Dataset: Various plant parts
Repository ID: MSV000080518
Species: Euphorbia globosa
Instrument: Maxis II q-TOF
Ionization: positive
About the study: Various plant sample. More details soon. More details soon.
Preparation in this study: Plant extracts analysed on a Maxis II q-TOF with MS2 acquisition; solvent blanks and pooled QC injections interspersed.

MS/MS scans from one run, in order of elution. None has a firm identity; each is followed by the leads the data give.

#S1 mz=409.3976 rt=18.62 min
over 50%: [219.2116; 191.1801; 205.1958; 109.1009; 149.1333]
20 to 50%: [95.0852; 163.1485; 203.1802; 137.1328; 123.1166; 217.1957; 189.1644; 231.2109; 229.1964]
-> Fragments with one fitting formula: 137.1328 C10H17+.

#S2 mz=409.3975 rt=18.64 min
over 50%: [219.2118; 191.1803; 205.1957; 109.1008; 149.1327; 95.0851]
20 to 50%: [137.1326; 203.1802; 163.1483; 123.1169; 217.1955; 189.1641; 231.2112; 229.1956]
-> Unknown.

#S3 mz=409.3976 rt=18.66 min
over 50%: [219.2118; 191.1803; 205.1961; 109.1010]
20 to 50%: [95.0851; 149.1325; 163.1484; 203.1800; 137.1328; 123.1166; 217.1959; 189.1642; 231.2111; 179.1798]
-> Fragments with one fitting formula: 137.1328 C10H17+.

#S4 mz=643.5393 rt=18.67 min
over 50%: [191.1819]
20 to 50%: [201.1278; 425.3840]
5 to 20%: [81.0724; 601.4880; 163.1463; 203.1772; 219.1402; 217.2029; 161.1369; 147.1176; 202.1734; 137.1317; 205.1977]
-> Best ion formula, uncertain: C40H71N2O4+. This ion alone may not settle the call. Some main peaks are unassigned, so the spectrum may be mixed.

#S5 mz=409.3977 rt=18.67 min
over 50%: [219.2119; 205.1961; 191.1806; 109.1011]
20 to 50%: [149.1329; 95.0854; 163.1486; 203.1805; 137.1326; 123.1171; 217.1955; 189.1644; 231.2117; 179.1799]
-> Fragments with one fitting formula: 123.1171 C9H15+.

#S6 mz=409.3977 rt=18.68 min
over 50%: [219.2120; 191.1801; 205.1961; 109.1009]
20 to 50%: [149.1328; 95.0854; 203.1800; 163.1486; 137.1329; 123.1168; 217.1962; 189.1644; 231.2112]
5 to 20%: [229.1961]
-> Fragments with one fitting formula: 137.1329 C10H17+.

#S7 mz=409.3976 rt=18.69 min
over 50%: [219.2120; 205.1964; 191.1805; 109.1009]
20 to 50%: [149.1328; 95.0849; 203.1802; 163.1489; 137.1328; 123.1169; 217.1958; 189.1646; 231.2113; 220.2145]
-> Fragments with one fitting formula: 137.1328 C10H17+.

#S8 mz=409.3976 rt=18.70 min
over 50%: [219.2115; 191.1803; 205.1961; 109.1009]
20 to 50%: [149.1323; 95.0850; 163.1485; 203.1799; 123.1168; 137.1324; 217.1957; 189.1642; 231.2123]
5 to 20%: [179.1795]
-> Unassigned.

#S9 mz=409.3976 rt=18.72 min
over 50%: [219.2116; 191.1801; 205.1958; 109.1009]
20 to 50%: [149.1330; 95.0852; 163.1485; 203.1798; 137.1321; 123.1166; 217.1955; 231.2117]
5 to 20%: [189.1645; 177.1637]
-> No annotation.

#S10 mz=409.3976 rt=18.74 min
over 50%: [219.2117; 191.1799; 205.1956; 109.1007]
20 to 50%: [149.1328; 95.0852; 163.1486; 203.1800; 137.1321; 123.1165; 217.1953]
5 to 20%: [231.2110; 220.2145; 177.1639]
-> Not annotated.

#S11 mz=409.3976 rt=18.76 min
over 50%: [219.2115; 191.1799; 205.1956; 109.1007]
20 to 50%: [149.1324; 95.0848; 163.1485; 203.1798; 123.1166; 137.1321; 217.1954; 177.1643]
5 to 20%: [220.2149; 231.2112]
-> Not annotated.

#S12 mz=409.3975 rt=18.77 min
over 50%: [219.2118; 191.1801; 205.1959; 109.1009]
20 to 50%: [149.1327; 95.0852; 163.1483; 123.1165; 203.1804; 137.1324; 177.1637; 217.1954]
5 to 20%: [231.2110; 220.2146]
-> No annotation.

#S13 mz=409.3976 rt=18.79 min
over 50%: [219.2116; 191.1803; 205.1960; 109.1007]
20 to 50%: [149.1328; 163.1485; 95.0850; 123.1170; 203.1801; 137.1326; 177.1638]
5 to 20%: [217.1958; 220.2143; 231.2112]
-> Unassigned.

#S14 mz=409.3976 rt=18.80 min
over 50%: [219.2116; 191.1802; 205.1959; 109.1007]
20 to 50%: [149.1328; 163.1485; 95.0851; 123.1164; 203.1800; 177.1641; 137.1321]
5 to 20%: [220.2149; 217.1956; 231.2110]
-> Unknown.

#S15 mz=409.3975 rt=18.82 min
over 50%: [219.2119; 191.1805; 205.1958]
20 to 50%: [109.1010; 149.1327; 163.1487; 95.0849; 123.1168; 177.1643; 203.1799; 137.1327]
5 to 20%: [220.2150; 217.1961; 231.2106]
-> Unassigned.

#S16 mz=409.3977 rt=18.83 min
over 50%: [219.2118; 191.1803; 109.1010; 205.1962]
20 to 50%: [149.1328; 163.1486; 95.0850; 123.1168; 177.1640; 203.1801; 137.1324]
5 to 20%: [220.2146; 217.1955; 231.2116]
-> No confident match or formula.

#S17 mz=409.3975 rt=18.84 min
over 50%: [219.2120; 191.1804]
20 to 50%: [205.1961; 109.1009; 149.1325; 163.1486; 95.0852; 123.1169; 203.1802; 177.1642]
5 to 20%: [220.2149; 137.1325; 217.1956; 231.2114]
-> No annotation.

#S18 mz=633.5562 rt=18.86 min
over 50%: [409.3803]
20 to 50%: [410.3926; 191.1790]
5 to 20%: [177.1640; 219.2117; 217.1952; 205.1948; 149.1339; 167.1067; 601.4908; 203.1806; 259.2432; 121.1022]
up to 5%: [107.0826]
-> Formula candidates: C39H73N2O4+, score 0.14.

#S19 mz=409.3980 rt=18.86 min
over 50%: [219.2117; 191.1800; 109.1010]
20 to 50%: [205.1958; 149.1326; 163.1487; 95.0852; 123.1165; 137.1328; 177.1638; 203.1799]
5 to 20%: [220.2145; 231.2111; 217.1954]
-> Fragments with one fitting formula: 137.1328 C10H17+.

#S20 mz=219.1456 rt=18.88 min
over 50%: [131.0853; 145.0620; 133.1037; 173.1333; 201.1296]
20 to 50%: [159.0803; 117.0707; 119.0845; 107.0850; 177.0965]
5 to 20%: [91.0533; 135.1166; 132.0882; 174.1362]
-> No confident match or formula.

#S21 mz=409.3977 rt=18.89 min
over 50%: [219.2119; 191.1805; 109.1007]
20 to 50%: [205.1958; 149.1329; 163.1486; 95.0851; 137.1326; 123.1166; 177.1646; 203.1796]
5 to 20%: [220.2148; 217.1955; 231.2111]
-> No annotation.

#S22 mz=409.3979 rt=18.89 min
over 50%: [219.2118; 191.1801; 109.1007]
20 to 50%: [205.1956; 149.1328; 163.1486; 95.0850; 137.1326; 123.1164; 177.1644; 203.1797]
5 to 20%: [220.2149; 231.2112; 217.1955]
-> Unassigned.

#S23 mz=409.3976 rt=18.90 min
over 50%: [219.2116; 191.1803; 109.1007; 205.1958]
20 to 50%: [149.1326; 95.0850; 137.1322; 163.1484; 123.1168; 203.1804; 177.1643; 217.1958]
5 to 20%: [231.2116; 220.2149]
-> No confident match or formula.

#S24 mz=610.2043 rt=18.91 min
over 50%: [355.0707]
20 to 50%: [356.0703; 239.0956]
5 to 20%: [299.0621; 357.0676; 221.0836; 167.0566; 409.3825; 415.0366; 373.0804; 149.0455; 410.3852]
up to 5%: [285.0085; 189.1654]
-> Likely siloxane background ion. (p = 0.95)

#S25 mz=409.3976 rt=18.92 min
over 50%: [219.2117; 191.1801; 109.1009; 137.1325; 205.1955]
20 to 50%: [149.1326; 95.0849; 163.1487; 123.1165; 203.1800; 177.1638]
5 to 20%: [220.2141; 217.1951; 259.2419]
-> No annotation.

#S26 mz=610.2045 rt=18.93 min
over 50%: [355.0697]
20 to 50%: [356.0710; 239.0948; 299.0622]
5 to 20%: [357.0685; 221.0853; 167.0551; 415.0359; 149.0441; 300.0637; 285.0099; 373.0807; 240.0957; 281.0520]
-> Likely siloxane background ion. (p = 0.95)

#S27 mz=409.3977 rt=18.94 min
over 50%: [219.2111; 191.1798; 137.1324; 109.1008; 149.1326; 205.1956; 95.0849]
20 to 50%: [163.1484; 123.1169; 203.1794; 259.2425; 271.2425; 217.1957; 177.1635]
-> Unknown.

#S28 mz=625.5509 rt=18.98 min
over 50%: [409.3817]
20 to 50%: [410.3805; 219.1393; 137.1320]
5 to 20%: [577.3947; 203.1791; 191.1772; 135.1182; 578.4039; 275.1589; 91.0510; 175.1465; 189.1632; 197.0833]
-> Fragments with one fitting formula: 135.1182 C10H15+. Formula candidates: C37H73N2O5+, score 0.19.

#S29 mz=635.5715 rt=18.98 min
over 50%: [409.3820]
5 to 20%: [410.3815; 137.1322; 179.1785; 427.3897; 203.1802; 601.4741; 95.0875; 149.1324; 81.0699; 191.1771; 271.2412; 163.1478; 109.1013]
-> Formula candidates: C39H75N2O4+, score 0.14.
